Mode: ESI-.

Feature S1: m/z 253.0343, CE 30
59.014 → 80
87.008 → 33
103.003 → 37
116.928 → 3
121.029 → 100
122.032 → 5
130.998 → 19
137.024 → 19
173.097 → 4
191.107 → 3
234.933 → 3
[M-H]- of C11H10O7; best candidate, uncertain: Benzoyl meso-tartaric acid, O=C(OC(C(=O)O)C(O)C(=O)O)c1ccccc1. Class: Benzene and substituted derivatives. The spectrum may be mixed. Retention time: 3.0 min.
Candidates for C11H10O7 [M-H]-, with the chance of each: 65% Benzoyl meso-tartaric acid, O=C(OC(C(=O)O)C(O)C(=O)O)c1ccccc1 | 8% 4-benzoyloxy-2,3-dihydroxy-4-oxobutanoic acid, O=C(OC(=O)C(O)C(O)C(=O)O)c1ccccc1 | 27% not listed
Peaks: 59.014 C2H3O2- | 87.008 C3H3O3- | 103.003 C3H3O4- | 121.029 C7H5O2- | 130.998 C4H3O5- | 137.024 C7H5O3-

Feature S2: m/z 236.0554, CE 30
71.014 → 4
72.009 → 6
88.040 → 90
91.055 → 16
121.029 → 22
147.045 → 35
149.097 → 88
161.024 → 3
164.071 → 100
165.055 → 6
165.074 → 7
Likely N-(carboxycarbonyl)-phenylalanine, O=C(O)C(=O)NC(Cc1ccccc1)C(=O)O (C11H11NO5, [M-H]-). Class: Carboxylic acids and derivatives. The spectrum may be mixed. Retention time: 3.1 min.
Candidates for C11H11NO5 [M-H]-, with the chance of each: 74% N-(carboxycarbonyl)-phenylalanine, O=C(O)C(=O)NC(Cc1ccccc1)C(=O)O | 26% not listed
Peaks: 72.009 C2H2NO2- | 88.040 C3H6NO2- | 91.055 C7H7- (*Cc1ccccc1) | 121.029 C7H5O2- | 147.045 C9H7O2- (*C(Cc1ccccc1)C(=O)O) | 164.071 C9H10NO2- (*NC(Cc1ccccc1)C(=O)O) | 165.055 C9H9O3- (loss of C2HNO2)

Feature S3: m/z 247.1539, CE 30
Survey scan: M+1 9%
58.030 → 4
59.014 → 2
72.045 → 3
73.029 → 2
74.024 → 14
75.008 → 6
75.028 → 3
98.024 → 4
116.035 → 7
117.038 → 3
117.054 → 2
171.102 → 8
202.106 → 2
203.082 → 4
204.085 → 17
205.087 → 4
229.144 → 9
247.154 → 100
C12H23O5-; most likely C12H24O5 as [M-H]-. No structure assigned. Retention time: 3.1 min.

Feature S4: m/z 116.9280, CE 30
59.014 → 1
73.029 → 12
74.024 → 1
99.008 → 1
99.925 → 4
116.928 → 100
Not annotated. Retention time: 3.1 min.

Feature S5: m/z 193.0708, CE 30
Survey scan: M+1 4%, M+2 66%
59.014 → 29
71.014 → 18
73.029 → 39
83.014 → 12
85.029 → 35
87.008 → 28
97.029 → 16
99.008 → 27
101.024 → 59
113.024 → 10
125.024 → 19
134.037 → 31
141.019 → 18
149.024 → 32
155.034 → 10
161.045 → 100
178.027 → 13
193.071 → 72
[M-H]- of C7H14O6; probably Quebrachitol, COC1C(O)C(O)C(O)C(O)C1O or a near isomer. Class: Organooxygen compounds. Retention time: 3.1 min.
Candidates for C7H14O6 [M-H]-, with the chance of each: 77% Quebrachitol, COC1C(O)C(O)C(O)C(O)C1O | 23% not listed
Peaks: 59.014 C2H3O2- | 71.014 C3H3O2- | 73.029 C3H5O2- | 83.014 C4H3O2- | 85.029 C4H5O2- | 87.008 C3H3O3- | 97.029 C5H5O2- (loss of C2H8O4) | 99.008 C4H3O3- (loss of C3H10O3) | 101.024 C4H5O3- (loss of C3H8O3) | 113.024 C5H5O3- (loss of C2H8O3) | 125.024 C6H5O3- (loss of CH8O3) | 141.019 C6H5O4- (loss of CH8O2) | 161.045 C6H9O5- (loss of CH4O) | 193.071 precursor

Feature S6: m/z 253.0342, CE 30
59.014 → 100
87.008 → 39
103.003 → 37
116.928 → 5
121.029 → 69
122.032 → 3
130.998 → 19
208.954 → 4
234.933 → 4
[M-H]- of C11H10O7; best candidate, uncertain: Benzoyl meso-tartaric acid, O=C(OC(C(=O)O)C(O)C(=O)O)c1ccccc1. Class: Benzene and substituted derivatives. The spectrum may be mixed. Retention time: 3.1 min.
Candidates for C11H10O7 [M-H]-, with the chance of each: 67% Benzoyl meso-tartaric acid, O=C(OC(C(=O)O)C(O)C(=O)O)c1ccccc1 | 8% 4-benzoyloxy-2,3-dihydroxy-4-oxobutanoic acid, O=C(OC(=O)C(O)C(O)C(=O)O)c1ccccc1 | 25% not listed
Peaks: 59.014 C2H3O2- | 87.008 C3H3O3- | 103.003 C3H3O4- | 121.029 C7H5O2- | 130.998 C4H3O5-

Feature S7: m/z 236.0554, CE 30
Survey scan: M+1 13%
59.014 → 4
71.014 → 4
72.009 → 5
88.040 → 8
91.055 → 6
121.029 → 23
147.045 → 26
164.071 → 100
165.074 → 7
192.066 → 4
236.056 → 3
Likely N-(carboxycarbonyl)-phenylalanine, O=C(O)C(=O)NC(Cc1ccccc1)C(=O)O (C11H11NO5, [M-H]-). Class: Carboxylic acids and derivatives. Retention time: 3.2 min.
Candidates for C11H11NO5 [M-H]-, with the chance of each: 74% N-(carboxycarbonyl)-phenylalanine, O=C(O)C(=O)NC(Cc1ccccc1)C(=O)O | 26% not listed
Peaks: 72.009 C2H2NO2- | 88.040 C3H6NO2- | 91.055 C7H7- (*Cc1ccccc1) | 121.029 C7H5O2- | 147.045 C9H7O2- (*C(Cc1ccccc1)C(=O)O) | 164.071 C9H10NO2- (*NC(Cc1ccccc1)C(=O)O) | 236.056 precursor

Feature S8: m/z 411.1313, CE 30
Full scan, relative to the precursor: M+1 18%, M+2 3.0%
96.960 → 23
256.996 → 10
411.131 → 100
C16H27O10S-; most likely C16H28O10S as [M-H]-. No structure assigned. Retention time: 3.3 min.
Peaks: 96.960 HO4S- | 256.996 C6H9O9S- | 411.131 precursor

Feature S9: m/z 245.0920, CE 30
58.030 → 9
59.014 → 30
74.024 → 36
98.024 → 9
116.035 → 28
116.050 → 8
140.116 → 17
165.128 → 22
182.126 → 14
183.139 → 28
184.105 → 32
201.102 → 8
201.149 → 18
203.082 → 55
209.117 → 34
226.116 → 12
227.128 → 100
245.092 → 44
Ion formula C13H13N2O3-; adduct and structure open. The spectrum may be mixed. Retention time: 3.3 min.

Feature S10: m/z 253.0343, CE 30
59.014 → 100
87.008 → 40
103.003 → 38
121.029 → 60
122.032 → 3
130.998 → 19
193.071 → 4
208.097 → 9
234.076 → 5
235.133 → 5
[M-H]- of C11H10O7; best candidate, uncertain: Benzoyl meso-tartaric acid, O=C(OC(C(=O)O)C(O)C(=O)O)c1ccccc1. Class: Benzene and substituted derivatives. The spectrum may be mixed. Retention time: 3.3 min.
Candidates for C11H10O7 [M-H]-, with the chance of each: 66% Benzoyl meso-tartaric acid, O=C(OC(C(=O)O)C(O)C(=O)O)c1ccccc1 | 8% 4-benzoyloxy-2,3-dihydroxy-4-oxobutanoic acid, O=C(OC(=O)C(O)C(O)C(=O)O)c1ccccc1 | 26% not listed
Peaks: 59.014 C2H3O2- | 87.008 C3H3O3- | 103.003 C3H3O4- | 121.029 C7H5O2- | 130.998 C4H3O5-

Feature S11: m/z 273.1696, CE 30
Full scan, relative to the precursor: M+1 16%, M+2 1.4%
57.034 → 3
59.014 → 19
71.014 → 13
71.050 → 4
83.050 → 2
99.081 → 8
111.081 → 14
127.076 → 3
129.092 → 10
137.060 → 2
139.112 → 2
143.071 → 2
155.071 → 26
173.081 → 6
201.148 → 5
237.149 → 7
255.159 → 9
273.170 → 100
Tentatively the lipid FA 14:1;O3 (C14H26O5, [M-H]-). Retention time: 3.4 min.
Peaks: 57.034 C3H5O- | 59.014 C2H3O2- | 71.014 C3H3O2- | 71.050 C4H7O- | 83.050 C5H7O- | 99.081 C6H11O- | 111.081 C7H11O- | 127.076 C7H11O2- | 129.092 C7H13O2- | 137.060 C8H9O2- | 139.112 C9H15O- | 143.071 C7H11O3- | 155.071 C8H11O3- | 173.081 C8H13O4- | 201.148 C11H21O3- (loss of C3H4O2) | 237.149 C14H21O3- (loss of 2 H2O) | 255.159 C14H23O4- (loss of H2O) | 273.170 precursor

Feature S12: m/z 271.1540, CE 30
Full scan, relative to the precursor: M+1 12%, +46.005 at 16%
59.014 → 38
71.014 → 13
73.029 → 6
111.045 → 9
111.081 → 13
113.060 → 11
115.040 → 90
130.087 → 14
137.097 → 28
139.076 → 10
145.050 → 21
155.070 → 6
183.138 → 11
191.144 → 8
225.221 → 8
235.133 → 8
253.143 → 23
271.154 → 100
Tentatively the lipid FA 14:2;O3 (C14H24O5, [M-H]-). Retention time: 3.4 min.
Peaks: 59.014 C2H3O2- | 71.014 C3H3O2- | 73.029 C3H5O2- | 111.045 C6H7O2- | 111.081 C7H11O- | 113.060 C6H9O2- | 115.040 C5H7O3- | 137.097 C9H13O- | 139.076 C8H11O2- | 145.050 C6H9O4- | 155.070 C8H11O3- | 183.138 C11H19O2- (loss of C3H4O3) | 191.144 C13H19O- (loss of CH4O4) | 235.133 C14H19O3- (loss of 2 H2O) | 253.143 C14H21O4- (loss of H2O) | 271.154 precursor

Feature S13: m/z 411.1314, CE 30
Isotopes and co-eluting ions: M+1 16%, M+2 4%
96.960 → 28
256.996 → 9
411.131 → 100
C16H27O10S-; most likely C16H28O10S as [M-H]-. No structure assigned. Retention time: 3.4 min.
Peaks: 96.960 HO4S- | 256.996 C6H9O9S- | 411.131 precursor

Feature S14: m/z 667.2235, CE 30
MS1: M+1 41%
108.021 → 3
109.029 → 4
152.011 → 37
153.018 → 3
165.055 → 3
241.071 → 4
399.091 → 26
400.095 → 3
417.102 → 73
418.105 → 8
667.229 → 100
Ranked ion formulas (unconfirmed): C32H35N4O12- (94% of fragment height). Fragments with one fitting formula: 109.029 C6H5O2-. Retention time: 3.4 min.

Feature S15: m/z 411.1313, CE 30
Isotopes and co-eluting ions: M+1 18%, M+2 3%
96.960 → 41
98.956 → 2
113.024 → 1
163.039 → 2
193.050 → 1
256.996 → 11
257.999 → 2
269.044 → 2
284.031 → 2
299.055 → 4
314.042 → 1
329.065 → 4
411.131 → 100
C16H27O10S-; most likely C16H28O10S as [M-H]-. No structure assigned. Retention time: 3.4 min.
Peaks: 96.960 HO4S- | 163.039 C9H7O3- | 256.996 C6H9O9S- | 411.131 precursor

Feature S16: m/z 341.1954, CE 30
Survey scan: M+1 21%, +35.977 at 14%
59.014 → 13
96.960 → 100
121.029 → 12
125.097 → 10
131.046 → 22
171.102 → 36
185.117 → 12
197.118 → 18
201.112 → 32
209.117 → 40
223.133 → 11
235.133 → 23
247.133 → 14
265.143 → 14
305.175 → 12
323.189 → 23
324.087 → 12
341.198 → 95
C18H29O6-; most likely C18H30O6 as [M-H]-. No structure assigned. Retention time: 3.4 min.
Peaks: 59.014 C2H3O2- | 121.029 C7H5O2- | 125.097 C8H13O- | 171.102 C9H15O3- | 185.117 C10H17O3- | 197.118 C11H17O3- | 201.112 C10H17O4- | 209.117 C12H17O3- | 223.133 C13H19O3- | 235.133 C14H19O3- | 247.133 C15H19O3- (loss of C3H10O3) | 265.143 C15H21O4- (loss of C3H8O2) | 305.175 C18H25O4- (loss of 2 H2O) | 341.198 precursor

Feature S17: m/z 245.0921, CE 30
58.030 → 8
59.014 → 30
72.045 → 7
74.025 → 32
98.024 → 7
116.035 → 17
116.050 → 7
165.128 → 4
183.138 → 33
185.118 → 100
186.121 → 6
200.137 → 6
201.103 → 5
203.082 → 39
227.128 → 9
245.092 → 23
Ion formula C13H13N2O3-; adduct and structure open. The spectrum may be mixed. Retention time: 3.5 min.

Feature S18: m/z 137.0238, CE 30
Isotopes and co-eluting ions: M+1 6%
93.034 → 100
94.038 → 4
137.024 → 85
[M-H]- of C7H6O3; best candidate, uncertain: Salicylic acid, O=C(O)c1ccccc1O. Retention time: 3.5 min.
Candidates for C7H6O3 [M-H]-, with the chance of each: 52% Salicylic acid, O=C(O)c1ccccc1O | 18% 4-Hydroxybenzoic acid, O=C(O)c1ccc(O)cc1 | 5% O=C(O)C1=CC(=CO)C=C1 | 25% not listed
Peaks: 93.034 C6H5O- (loss of CO2) | 137.024 precursor

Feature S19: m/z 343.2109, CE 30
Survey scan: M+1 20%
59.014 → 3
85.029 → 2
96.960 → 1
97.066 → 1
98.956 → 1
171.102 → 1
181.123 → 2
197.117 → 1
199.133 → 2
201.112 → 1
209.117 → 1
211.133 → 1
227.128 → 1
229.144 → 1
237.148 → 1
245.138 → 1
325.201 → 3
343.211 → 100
[M-H]- of C18H32O6; a weak lead is delta14-9-PhytoF, CCC(O)C=CC(O)C1CC(O)C(CCCCCCCC(=O)O)O1 or something close to it. Retention time: 3.5 min.
Peaks: 59.014 C2H3O2- | 85.029 C4H5O2- | 97.066 C6H9O- | 171.102 C9H15O3- | 181.123 C11H17O2- | 197.117 C11H17O3- | 199.133 C11H19O3- | 201.112 C10H17O4- | 209.117 C12H17O3- | 211.133 C12H19O3- | 227.128 C12H19O4- | 229.144 C12H21O4- | 237.148 C14H21O3- | 245.138 C12H21O5- (loss of C6H10O) | 325.201 C18H29O5- (loss of H2O) | 343.211 precursor

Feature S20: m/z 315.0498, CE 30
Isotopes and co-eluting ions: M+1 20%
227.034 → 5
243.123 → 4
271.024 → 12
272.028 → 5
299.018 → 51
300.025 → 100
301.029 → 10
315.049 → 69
Ion formula C16H11O7-; adduct and structure open. Retention time: 3.5 min.

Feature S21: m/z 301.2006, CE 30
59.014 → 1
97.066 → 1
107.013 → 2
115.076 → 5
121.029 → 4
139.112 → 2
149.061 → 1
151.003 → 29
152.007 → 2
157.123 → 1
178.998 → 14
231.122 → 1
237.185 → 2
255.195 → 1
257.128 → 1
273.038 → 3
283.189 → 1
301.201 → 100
Ion formula probably C16H29O5-. The spectrum may be mixed. Retention time: 3.5 min.

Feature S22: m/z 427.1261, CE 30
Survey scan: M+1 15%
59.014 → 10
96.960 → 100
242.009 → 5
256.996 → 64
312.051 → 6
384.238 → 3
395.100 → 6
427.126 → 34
Ion formula probably C16H27O11S-. Retention time: 3.5 min.
Peaks: 59.014 C2H3O2- | 96.960 HO4S- | 256.996 C6H9O9S- | 395.100 C15H23O10S- (loss of CH4O) | 427.126 precursor

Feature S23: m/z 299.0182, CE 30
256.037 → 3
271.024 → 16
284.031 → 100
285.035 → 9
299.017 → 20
Ion formula C15H7O7-; adduct and structure open. This scan alone may not settle the call. The spectrum may be mixed. Retention time: 3.6 min.

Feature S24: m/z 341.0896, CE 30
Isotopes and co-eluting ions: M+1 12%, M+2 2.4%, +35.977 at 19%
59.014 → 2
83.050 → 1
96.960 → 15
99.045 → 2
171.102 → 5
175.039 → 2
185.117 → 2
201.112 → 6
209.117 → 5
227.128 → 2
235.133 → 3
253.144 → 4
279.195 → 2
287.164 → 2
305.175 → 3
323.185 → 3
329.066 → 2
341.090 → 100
C12H21O9S-; most likely C12H22O9S as [M-H]-. No structure assigned. This scan alone may not settle the call. Retention time: 3.6 min.
Peaks: 59.014 C2H3O2- | 83.050 C5H7O- | 96.960 HO4S- | 99.045 C5H7O2- | 171.102 C9H15O3- | 175.039 C10H7O3- | 185.117 C10H17O3- | 201.112 C10H17O4- | 341.090 precursor

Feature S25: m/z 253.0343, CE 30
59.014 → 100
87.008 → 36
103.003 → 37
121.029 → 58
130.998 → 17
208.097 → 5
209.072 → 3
[M-H]- of C11H10O7; best candidate, uncertain: Benzoyl meso-tartaric acid, O=C(OC(C(=O)O)C(O)C(=O)O)c1ccccc1. Class: Benzene and substituted derivatives. The spectrum may be mixed. Retention time: 3.6 min.
Candidates for C11H10O7 [M-H]-, with the chance of each: 67% Benzoyl meso-tartaric acid, O=C(OC(C(=O)O)C(O)C(=O)O)c1ccccc1 | 8% 4-benzoyloxy-2,3-dihydroxy-4-oxobutanoic acid, O=C(OC(=O)C(O)C(O)C(=O)O)c1ccccc1 | 25% not listed
Peaks: 59.014 C2H3O2- | 87.008 C3H3O3- | 103.003 C3H3O4- | 121.029 C7H5O2- | 130.998 C4H3O5-

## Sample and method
Sample origin: Medicago sativa (alfalfa silage)
Mass spectrometer: Thermo Orbitrap Exploris 120
Preparation in this study: Freeze-dried silage extracted with methanol:acetonitrile:water (2:2:1) with internal standards, sonicated. Kinetex C18 UPLC, Orbitrap Exploris 120, positive and negative ESI, data-dependent MS/MS.
Method: negative mode
Treatment: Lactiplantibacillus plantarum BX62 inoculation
Material: alfalfa silage
Run details: factor: BX62 inoculation; sample source: BX62 Silage
Dataset: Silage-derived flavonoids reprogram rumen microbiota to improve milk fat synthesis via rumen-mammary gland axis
